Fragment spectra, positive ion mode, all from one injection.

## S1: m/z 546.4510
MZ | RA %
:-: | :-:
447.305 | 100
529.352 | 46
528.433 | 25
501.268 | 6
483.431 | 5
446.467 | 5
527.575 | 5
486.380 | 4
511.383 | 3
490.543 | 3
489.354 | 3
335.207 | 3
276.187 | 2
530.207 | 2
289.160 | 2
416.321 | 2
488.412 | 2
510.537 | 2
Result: Best ion formula, uncertain: C34H60NO4+. Much of the strong signal is not assigned to this ion. RT 66.2 min.

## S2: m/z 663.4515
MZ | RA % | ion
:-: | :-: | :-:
495.265 | 100 | C30H40O4P+
439.203 | 58 | C26H32O4P+
383.141 | 15 | C22H24O4P+
551.327 | 11 | C34H48O4P+
Result: Likely Tris(2,4-di-tert-butylphenyl)phosphate, CC(C)(C)c1ccc(OP(=O)(Oc2ccc(C(C)(C)C)cc2C(C)(C)C)Oc2ccc(C(C)(C)C)cc2C(C)(C)C)c(C(C)(C)C)c1 or a close isomer (C42H63O4P, [M+H]+). (p = 0.83). RT 66.3 min.
Structure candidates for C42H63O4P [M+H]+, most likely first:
  Tris(2,4-di-tert-butylphenyl)phosphate, CC(C)(C)c1ccc(OP(=O)(Oc2ccc(C(C)(C)C)cc2C(C)(C)C)Oc2ccc(C(C)(C)C)cc2C(C)(C)C)c(C(C)(C)C)c1: 43%
  tris(3,5-ditert-butylphenyl) phosphate, CC(C)(C)c1cc(OP(=O)(Oc2cc(C(C)(C)C)cc(C(C)(C)C)c2)Oc2cc(C(C)(C)C)cc(C(C)(C)C)c2)cc(C(C)(C)C)c1: 3%
  none of these: 54%

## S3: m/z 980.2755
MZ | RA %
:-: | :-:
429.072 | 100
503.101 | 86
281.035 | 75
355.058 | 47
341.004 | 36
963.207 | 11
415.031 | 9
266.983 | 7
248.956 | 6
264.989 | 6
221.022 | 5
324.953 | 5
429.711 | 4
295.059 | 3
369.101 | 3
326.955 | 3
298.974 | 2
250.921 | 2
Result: Likely siloxane background ion. A better scan would help confirm this. (p = 0.93). RT 66.8 min.

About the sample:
Species: Mus musculus
Instrument: LTQ Orbitrap Velos
Study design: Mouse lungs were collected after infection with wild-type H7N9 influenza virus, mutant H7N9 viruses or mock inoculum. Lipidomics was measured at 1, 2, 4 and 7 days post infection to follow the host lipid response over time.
Sample metadata: method: lipidomics LC-MS/MS positive mode, LTQ Orbitrap Velos; material: lung; time: 2 days
Title: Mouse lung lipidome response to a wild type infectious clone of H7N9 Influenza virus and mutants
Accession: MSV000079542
